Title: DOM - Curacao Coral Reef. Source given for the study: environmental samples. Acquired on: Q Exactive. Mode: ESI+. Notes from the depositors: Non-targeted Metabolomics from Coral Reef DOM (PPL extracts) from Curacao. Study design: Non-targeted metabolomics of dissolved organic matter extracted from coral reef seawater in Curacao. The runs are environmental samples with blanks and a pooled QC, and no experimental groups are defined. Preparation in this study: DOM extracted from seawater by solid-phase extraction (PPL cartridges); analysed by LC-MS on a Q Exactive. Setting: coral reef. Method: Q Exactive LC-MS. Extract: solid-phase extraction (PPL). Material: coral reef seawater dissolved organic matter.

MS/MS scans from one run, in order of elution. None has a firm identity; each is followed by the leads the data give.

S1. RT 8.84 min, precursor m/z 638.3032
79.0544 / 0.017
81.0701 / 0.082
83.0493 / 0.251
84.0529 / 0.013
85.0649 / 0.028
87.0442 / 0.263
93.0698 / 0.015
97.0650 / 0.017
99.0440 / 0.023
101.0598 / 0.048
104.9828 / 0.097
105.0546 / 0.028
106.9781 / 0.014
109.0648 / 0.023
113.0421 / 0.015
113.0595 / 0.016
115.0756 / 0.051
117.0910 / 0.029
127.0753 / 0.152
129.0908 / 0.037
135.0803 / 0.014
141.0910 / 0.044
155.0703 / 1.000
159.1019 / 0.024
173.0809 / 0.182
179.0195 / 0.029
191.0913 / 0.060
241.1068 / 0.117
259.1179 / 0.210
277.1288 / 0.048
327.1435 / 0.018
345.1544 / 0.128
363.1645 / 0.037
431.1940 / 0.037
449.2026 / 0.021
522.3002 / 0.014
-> Likely CC(O)CC(=O)OC(C)CC(=O)OC(C)CC(=O)OC(C)CC(=O)OC(C)CC(=O)OC(C)CC(=O)OC(C)CC(=O)O (C28H44O15, [M+NH4]+). Class: Carboxylic acids and derivatives.
Chance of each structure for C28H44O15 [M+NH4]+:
- CC(O)CC(=O)OC(C)CC(=O)OC(C)CC(=O)OC(C)CC(=O)OC(C)CC(=O)OC(C)CC(=O)OC(C)CC(=O)O 72%
- something else 28%
Peak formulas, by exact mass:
- 81.0701 C6H9+
- 83.0493 C5H7O+
- 87.0442 C4H7O2+
- 101.0598 C5H9O2+
- 104.9828 C2HO5+
- 115.0756 C6H11O2+
- 127.0753 C7H11O2+
- 141.0910 C8H13O2+
- 155.0703 C8H11O3+
- 173.0809 C8H13O4+
- 191.0913 C8H15O5+
- 241.1068 C12H17O5+
- 259.1179 C12H19O6+
- 277.1288 C12H21O7+
- 345.1544 C16H25O8+

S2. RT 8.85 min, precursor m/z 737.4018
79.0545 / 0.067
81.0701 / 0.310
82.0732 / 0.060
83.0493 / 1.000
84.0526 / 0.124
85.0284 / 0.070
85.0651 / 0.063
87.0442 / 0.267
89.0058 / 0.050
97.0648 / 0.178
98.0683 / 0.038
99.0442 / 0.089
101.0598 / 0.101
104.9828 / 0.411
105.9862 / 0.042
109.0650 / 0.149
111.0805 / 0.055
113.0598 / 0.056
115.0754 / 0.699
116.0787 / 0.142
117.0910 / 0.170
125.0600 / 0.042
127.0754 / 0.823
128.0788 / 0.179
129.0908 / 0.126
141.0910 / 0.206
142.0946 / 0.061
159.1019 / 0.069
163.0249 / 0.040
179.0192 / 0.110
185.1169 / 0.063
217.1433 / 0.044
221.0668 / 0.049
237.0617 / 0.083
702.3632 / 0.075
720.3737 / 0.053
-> By mass alone: 159.1019 C8H15O3+, 141.0910 C8H13O2+, 129.0908 C7H13O2+, 127.0754 C7H11O2+, 117.0910 C6H13O2+, 115.0754 C6H11O2+, 113.0598 C6H9O2+, 111.0805 C7H11O+, 109.0650 C7H9O+, 101.0598 C5H9O2+, 99.0442 C5H7O2+, 97.0648 C6H9O+, 87.0442 C4H7O2+, 85.0651 C5H9O+, 85.0284 C4H5O2+, 83.0493 C5H7O+, 81.0701 C6H9+, 79.0545 C6H7+. Candidate ion formulas, none certain: C41H57N2O10+ 0.34.

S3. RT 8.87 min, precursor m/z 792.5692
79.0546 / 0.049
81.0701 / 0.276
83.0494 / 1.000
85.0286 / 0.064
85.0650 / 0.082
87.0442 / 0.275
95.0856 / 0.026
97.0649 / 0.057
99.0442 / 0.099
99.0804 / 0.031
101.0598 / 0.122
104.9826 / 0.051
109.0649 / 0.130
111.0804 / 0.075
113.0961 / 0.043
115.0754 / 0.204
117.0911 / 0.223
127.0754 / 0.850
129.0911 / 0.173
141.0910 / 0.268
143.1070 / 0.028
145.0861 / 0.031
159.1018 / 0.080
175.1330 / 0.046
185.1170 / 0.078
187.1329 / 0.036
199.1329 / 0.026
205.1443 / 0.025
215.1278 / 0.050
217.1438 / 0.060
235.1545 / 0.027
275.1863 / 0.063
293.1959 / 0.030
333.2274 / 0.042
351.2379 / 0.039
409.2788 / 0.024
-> By mass alone: 159.1018 C8H15O3+, 141.0910 C8H13O2+, 129.0911 C7H13O2+, 127.0754 C7H11O2+, 117.0911 C6H13O2+, 115.0754 C6H11O2+, 111.0804 C7H11O+, 109.0649 C7H9O+, 101.0598 C5H9O2+, 99.0442 C5H7O2+, 97.0649 C6H9O+, 87.0442 C4H7O2+, 85.0650 C5H9O+, 85.0286 C4H5O2+, 83.0494 C5H7O+, 81.0701 C6H9+.

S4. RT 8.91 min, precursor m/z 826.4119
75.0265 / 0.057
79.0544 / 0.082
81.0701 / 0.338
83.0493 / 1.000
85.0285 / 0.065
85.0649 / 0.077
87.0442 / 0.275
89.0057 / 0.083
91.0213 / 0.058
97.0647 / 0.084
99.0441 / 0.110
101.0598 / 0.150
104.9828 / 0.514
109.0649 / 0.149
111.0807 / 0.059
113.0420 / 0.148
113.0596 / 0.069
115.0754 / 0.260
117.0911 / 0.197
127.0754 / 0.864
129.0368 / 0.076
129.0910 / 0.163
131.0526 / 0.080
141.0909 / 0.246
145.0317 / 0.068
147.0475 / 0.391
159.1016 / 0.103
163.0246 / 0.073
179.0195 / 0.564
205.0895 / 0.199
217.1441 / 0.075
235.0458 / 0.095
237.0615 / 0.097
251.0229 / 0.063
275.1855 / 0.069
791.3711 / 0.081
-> By mass alone: 159.1016 C8H15O3+, 141.0909 C8H13O2+, 129.0910 C7H13O2+, 127.0754 C7H11O2+, 117.0911 C6H13O2+, 115.0754 C6H11O2+, 113.0596 C6H9O2+, 111.0807 C7H11O+, 109.0649 C7H9O+, 101.0598 C5H9O2+, 99.0441 C5H7O2+, 97.0647 C6H9O+, 87.0442 C4H7O2+, 85.0649 C5H9O+, 85.0285 C4H5O2+, 83.0493 C5H7O+, 81.0701 C6H9+, 79.0544 C6H7+.

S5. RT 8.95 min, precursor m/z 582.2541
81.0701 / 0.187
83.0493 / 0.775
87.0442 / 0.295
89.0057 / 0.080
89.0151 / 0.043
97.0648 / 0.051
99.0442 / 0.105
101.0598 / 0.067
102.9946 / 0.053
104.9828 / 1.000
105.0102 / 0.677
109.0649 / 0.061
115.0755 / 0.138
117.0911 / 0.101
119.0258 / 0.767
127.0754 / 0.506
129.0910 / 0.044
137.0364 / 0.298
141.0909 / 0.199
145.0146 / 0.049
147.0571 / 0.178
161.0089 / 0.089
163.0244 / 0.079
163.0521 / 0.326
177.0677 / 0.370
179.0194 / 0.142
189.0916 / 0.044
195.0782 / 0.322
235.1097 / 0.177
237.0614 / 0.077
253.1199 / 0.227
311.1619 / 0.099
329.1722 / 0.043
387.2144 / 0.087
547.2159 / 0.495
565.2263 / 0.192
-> Precursor loses NH3 to 565.2263, H2O + NH3 to 547.2159. By mass alone: 141.0909 C8H13O2+, 127.0754 C7H11O2+, 117.0911 C6H13O2+, 115.0755 C6H11O2+, 109.0649 C7H9O+, 101.0598 C5H9O2+, 99.0442 C5H7O2+, 97.0648 C6H9O+, 87.0442 C4H7O2+, 83.0493 C5H7O+, 81.0701 C6H9+.

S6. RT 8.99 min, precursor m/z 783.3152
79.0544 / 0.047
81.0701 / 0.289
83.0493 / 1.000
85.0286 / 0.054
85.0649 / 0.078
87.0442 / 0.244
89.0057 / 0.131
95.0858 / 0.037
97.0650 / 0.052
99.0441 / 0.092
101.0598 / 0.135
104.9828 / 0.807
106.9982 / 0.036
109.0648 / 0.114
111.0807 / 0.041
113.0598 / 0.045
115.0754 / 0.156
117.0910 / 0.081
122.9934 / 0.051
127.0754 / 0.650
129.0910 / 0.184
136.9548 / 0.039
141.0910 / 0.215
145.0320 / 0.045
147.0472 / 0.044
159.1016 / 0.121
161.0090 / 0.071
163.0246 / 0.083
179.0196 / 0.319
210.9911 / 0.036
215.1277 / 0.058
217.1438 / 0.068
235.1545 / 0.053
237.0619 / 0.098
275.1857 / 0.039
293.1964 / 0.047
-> By mass alone: 159.1016 C8H15O3+, 141.0910 C8H13O2+, 129.0910 C7H13O2+, 127.0754 C7H11O2+, 117.0910 C6H13O2+, 115.0754 C6H11O2+, 109.0648 C7H9O+, 101.0598 C5H9O2+, 99.0441 C5H7O2+, 97.0650 C6H9O+, 87.0442 C4H7O2+, 85.0649 C5H9O+, 85.0286 C4H5O2+, 83.0493 C5H7O+, 81.0701 C6H9+.

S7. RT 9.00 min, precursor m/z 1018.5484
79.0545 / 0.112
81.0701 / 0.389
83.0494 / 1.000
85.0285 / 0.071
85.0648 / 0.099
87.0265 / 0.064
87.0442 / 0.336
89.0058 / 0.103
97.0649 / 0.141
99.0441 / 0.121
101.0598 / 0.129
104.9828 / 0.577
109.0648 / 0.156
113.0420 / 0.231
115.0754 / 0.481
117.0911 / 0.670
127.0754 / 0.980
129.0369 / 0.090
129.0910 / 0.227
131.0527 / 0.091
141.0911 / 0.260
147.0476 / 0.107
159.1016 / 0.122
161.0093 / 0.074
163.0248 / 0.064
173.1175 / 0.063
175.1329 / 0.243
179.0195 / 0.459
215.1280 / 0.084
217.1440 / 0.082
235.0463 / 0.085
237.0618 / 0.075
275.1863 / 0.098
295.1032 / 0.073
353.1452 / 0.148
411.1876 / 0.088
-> By mass alone: 173.1175 C9H17O3+, 159.1016 C8H15O3+, 141.0911 C8H13O2+, 129.0910 C7H13O2+, 127.0754 C7H11O2+, 117.0911 C6H13O2+, 115.0754 C6H11O2+, 109.0648 C7H9O+, 101.0598 C5H9O2+, 99.0441 C5H7O2+, 97.0649 C6H9O+, 87.0442 C4H7O2+, 85.0648 C5H9O+, 85.0285 C4H5O2+, 83.0494 C5H7O+, 81.0701 C6H9+, 79.0545 C6H7+.

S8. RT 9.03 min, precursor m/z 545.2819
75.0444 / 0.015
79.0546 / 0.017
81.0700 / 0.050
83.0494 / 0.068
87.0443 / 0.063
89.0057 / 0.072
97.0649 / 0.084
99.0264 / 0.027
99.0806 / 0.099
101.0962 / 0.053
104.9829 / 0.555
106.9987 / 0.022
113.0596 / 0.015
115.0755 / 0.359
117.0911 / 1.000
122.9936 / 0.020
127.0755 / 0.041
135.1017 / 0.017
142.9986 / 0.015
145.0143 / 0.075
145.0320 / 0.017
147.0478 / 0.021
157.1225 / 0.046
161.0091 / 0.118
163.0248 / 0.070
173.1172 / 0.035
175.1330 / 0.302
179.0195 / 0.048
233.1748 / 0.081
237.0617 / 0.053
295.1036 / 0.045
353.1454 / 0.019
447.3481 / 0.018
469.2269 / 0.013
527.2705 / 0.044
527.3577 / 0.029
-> By mass alone: 117.0911 C6H13O2+, 115.0755 C6H11O2+, 101.0962 C6H13O+, 99.0806 C6H11O+, 97.0649 C6H9O+, 87.0443 C4H7O2+, 83.0494 C5H7O+. Candidate ion formulas, none certain: C24H49O9S2+ 0.17.
